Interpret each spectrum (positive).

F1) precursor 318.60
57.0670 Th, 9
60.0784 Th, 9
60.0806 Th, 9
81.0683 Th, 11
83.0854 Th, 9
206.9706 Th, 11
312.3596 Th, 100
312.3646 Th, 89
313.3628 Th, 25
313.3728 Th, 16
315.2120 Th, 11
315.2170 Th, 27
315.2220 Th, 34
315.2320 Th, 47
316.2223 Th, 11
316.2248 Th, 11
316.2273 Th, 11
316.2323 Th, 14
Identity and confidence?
Low-mass fragments fit 83.0854 C6H11+, 60.0806 C3H10N+. Formula: undetermined. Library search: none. RT 31.9 min.

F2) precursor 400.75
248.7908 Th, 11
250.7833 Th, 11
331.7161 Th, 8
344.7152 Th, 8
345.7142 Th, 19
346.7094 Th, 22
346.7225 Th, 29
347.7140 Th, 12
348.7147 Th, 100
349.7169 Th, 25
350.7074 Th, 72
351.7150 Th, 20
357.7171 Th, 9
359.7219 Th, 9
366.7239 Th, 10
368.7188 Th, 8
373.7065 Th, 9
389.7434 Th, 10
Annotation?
Reads as inorganic or metal-containing ion. Estimated probability 0.80. RT 31.9 min.

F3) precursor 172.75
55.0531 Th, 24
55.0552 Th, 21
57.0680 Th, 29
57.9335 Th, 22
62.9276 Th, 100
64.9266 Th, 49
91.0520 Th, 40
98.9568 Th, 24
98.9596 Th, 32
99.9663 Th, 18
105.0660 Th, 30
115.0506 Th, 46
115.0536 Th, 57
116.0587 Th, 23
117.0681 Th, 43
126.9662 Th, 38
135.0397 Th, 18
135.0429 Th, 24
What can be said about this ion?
Formula: undetermined. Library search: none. RT 31.9 min.

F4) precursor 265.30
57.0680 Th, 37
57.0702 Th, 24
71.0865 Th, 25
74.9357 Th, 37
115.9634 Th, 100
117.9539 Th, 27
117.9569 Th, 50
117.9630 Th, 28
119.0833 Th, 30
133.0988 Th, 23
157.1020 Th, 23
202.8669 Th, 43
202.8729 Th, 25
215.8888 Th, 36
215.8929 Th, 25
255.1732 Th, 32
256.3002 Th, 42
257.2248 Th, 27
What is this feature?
Low-mass fragments fit 57.0702 C4H9+. Formula: undetermined. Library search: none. RT 31.9 min.

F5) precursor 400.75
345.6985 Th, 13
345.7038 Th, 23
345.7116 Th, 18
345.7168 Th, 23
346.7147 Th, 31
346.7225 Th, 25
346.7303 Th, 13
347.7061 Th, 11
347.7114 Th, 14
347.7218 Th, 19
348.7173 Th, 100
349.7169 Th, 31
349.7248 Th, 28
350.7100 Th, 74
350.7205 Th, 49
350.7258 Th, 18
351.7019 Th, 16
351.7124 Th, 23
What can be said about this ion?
Reads as inorganic or metal-containing ion. Estimated probability 0.80. RT 31.9 min.

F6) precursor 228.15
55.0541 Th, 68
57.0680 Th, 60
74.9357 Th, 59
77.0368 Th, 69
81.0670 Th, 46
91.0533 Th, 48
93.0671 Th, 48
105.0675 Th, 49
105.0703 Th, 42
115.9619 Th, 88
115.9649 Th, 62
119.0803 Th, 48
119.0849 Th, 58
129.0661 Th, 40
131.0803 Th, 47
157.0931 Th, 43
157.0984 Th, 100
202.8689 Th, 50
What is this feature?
Low-mass fragments fit 105.0703 C8H9+, 55.0541 C4H7+. Formula: undetermined. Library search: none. RT 31.9 min.

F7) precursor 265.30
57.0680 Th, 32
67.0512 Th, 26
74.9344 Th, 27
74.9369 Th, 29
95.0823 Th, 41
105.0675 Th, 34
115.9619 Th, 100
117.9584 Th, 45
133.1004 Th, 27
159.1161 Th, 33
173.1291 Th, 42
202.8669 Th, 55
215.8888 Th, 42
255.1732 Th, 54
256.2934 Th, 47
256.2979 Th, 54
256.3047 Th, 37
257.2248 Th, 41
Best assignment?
Formula: undetermined. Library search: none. RT 31.9 min.

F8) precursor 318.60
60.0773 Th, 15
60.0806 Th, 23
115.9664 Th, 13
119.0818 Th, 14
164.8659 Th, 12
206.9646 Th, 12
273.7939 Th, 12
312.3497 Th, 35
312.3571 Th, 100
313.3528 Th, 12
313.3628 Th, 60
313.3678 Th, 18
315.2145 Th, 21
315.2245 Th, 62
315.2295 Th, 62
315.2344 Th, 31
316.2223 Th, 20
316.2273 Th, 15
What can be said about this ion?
Low-mass fragments fit 60.0806 C3H10N+. Formula: undetermined. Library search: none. RT 31.9 min.

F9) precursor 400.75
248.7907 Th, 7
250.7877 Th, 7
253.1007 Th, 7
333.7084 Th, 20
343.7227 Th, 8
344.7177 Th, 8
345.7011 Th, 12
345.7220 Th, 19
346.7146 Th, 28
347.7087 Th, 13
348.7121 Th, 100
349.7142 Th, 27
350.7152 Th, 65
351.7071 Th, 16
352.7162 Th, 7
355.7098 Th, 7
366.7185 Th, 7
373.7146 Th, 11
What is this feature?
Reads as inorganic or metal-containing ion. Estimated probability 0.80. RT 31.9 min.

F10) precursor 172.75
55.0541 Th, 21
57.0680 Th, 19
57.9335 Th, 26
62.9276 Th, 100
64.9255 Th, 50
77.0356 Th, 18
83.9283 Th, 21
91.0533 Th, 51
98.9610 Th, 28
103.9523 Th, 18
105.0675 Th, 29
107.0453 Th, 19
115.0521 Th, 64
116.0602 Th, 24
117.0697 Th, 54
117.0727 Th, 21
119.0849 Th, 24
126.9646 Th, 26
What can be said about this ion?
Formula: undetermined. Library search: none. RT 31.9 min.

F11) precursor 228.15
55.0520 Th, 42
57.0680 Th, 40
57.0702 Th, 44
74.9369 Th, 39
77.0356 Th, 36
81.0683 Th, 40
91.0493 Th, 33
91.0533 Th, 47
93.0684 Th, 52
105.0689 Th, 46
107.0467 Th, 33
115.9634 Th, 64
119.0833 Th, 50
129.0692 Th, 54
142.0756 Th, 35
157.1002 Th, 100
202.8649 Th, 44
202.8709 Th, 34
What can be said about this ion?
Low-mass fragments fit 57.0702 C4H9+. Formula: undetermined. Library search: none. RT 31.9 min.

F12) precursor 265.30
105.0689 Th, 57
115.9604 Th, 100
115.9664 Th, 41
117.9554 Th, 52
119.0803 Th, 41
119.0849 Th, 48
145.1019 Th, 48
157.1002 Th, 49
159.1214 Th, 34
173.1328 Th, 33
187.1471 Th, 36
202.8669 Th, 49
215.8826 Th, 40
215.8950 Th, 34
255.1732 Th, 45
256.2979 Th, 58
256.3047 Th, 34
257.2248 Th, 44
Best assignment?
Formula: undetermined. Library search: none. RT 31.9 min.

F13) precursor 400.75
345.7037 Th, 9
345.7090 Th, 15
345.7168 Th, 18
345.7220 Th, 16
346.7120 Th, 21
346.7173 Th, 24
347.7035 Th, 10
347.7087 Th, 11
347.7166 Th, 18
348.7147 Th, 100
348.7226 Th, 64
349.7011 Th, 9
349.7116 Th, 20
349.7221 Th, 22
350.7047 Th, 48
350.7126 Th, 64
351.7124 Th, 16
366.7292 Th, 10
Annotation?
Reads as inorganic or metal-containing ion. Estimated probability 0.80. RT 31.9 min.

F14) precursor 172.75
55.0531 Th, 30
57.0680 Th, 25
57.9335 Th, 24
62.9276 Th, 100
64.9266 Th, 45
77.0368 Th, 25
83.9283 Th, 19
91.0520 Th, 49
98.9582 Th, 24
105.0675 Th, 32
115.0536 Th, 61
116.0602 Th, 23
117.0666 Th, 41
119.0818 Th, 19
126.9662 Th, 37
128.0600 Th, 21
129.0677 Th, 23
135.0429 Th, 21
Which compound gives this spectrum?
Formula: undetermined. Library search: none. RT 31.9 min.

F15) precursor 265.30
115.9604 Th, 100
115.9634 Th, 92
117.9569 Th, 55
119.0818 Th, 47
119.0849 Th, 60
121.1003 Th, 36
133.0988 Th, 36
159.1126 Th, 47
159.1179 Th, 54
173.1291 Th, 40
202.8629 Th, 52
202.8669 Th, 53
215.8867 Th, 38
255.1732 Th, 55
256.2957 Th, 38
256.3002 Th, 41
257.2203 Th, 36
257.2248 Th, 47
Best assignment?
Formula: undetermined. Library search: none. RT 31.9 min.

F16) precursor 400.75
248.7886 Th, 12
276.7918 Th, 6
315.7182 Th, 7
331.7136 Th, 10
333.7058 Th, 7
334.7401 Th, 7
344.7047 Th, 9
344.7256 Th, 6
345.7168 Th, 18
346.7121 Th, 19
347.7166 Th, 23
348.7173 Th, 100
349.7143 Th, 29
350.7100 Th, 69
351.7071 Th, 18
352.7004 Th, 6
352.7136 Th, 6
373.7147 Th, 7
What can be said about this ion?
Reads as inorganic or metal-containing ion. Estimated probability 0.80. RT 31.9 min.

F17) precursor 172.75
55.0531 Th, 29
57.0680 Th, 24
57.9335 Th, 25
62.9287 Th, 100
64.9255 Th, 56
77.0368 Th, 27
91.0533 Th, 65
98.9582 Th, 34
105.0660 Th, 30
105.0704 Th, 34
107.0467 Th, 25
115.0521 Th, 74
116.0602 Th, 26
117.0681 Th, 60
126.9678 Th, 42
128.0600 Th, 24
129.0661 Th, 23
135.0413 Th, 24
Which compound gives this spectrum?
Formula: undetermined. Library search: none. RT 31.9 min.

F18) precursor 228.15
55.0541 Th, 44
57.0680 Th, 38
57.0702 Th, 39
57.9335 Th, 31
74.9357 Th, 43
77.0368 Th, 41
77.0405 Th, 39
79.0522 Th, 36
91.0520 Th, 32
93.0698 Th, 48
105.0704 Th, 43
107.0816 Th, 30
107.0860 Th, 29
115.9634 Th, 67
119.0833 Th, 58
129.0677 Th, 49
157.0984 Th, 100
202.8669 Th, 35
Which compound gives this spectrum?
Low-mass fragments fit 107.0860 C8H11+, 107.0816 C3H11N2O2+, 105.0704 C8H9+, 93.0698 C7H9+, 57.0702 C4H9+, 55.0541 C4H7+. Formula: undetermined. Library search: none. RT 31.9 min.

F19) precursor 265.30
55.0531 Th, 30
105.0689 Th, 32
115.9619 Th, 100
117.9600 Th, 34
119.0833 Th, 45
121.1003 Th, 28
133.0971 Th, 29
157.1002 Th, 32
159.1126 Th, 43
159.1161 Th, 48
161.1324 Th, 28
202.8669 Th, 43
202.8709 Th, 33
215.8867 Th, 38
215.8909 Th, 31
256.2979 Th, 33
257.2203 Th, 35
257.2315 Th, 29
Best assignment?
Formula: undetermined. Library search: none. RT 31.9 min.

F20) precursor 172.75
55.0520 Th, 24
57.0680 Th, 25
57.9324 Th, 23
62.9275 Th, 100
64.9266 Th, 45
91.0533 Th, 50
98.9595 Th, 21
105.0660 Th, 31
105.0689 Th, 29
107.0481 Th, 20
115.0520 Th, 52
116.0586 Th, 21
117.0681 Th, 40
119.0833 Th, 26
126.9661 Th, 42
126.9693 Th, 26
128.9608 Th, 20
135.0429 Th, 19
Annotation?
Formula: undetermined. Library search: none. RT 32.0 min.

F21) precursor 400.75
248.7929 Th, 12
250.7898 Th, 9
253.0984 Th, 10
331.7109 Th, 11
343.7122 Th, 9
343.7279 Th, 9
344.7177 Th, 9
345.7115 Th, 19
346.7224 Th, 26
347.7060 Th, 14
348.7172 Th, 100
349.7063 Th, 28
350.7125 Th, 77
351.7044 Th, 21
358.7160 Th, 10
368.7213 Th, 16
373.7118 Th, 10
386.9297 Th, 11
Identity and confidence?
Reads as inorganic or metal-containing ion. A better scan would help confirm this. Estimated probability 0.78. RT 32.0 min.

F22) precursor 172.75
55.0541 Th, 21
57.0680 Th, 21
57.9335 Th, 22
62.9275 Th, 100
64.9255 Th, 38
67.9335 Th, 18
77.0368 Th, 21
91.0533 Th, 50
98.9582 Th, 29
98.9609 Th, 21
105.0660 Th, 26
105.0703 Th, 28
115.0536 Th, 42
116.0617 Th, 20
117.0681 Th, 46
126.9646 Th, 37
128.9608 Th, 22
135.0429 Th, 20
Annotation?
Formula: undetermined. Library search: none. RT 32.0 min.

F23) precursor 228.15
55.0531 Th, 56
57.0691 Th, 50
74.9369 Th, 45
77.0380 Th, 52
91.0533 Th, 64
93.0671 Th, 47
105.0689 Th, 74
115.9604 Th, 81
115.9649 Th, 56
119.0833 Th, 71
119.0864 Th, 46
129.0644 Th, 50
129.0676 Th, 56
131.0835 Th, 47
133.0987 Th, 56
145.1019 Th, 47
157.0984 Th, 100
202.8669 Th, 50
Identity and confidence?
Formula: undetermined. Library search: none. RT 32.0 min.

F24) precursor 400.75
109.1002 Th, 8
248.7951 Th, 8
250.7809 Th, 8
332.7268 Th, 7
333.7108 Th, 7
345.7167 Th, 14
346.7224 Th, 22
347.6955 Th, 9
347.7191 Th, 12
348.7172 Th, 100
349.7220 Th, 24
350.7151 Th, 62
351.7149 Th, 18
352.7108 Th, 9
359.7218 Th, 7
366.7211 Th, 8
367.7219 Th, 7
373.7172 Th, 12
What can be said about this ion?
Reads as inorganic or metal-containing ion. Estimated probability 0.80. RT 32.0 min.

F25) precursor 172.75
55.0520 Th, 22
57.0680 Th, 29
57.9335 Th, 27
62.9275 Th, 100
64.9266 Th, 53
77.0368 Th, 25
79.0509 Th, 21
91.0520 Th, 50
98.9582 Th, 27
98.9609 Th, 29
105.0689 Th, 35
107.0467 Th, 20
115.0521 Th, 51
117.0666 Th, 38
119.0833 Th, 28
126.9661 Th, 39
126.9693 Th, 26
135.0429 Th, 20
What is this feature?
Formula: undetermined. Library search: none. RT 32.0 min.

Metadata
Organism listed for the study: Water
Method: in-house method, reversed-phase LC-HRMS
Material: drinking water passive sampler extract
Repository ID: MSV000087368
